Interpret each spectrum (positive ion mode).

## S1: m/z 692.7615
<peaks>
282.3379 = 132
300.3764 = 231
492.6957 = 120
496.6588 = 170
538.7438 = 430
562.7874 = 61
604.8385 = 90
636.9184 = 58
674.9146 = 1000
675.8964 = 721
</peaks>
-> Reads as inorganic or metal-containing ion. This scan alone may not settle the call. Observed at 74.9 min.

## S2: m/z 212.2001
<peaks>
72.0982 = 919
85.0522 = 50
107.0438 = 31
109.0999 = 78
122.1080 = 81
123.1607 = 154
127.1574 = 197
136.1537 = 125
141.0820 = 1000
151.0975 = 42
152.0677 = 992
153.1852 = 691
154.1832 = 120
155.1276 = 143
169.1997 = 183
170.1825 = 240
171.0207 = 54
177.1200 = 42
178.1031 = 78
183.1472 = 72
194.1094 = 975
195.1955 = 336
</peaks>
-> Best ion formula, uncertain: C13H26NO+. Some main peaks are unassigned, so the spectrum may be mixed. Observed at 74.8 min.

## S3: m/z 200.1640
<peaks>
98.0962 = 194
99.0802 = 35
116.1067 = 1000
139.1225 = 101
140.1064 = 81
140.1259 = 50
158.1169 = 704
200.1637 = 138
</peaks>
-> Precursor loses C3H6 to 158.1169. Assigned ions: 158.1169 C8H16NO2+, 116.1067 C6H14NO+. Likely formula C11H21NO2 ([M+H]+, ion C11H22NO2+). Observed at 74.5 min.

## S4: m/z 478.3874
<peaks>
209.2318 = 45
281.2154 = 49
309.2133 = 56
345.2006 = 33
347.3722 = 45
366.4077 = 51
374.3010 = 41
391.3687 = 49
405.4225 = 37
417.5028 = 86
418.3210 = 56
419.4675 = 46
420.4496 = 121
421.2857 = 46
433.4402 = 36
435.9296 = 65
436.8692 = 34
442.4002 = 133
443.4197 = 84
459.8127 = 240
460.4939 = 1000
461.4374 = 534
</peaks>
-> Best ion formula, uncertain: C29H52NO4+. This scan alone may not settle the call. Some main peaks are unassigned, so the spectrum may be mixed. Observed at 75.3 min.

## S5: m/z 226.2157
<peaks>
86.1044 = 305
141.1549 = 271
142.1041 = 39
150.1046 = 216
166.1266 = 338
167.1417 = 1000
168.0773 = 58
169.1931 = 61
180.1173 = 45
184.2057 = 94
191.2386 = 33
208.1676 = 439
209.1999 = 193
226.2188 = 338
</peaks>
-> Precursor loses C3H9N to 167.1417. Fragment formulas: 184.2057 C12H26N+, 167.1417 C11H19O+. Best ion formula, uncertain: C14H28NO+. Some main peaks are unassigned, so the spectrum may be mixed. Observed at 74.8 min.

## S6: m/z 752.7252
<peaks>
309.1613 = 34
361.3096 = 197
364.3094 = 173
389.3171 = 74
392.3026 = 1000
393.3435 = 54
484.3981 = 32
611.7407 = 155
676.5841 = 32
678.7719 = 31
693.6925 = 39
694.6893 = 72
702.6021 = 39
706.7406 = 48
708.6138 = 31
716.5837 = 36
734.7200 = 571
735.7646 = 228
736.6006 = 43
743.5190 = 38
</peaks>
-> Peaks explained: 734.7200 C51H92NO+, 389.3171 C29H41+, 361.3096 C24H41O2+. Best ion formula, uncertain: C51H94NO2+. Observed at 75.1 min.

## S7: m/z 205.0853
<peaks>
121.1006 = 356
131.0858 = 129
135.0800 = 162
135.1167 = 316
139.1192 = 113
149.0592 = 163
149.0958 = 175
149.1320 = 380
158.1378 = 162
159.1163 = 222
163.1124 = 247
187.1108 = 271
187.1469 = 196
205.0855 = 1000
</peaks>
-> Precursor loses C2H2O3 to 131.0858. The ion is C12H13O3+. This scan alone may not settle the call. Observed at 74.3 min.

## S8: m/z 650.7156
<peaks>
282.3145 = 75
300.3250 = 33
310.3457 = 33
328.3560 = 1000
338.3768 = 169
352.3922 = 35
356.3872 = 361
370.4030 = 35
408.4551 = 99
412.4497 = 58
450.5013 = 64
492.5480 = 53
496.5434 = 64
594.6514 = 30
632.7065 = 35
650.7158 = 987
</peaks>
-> Main product ions: 356.3872 C23H50NO+, 328.3560 C21H46NO+. Best ion formula, uncertain: C44H92NO+. Observed at 74.3 min.

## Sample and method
Organism: Homo sapiens
Acquired on: LTQ Orbitrap Velos
Study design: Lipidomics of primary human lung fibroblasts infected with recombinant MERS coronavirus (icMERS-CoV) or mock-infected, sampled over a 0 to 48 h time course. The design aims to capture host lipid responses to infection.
Time: 0 h
Method: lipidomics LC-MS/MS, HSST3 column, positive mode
Treatment: mock infection (control)
Material: primary lung fibroblasts
Study: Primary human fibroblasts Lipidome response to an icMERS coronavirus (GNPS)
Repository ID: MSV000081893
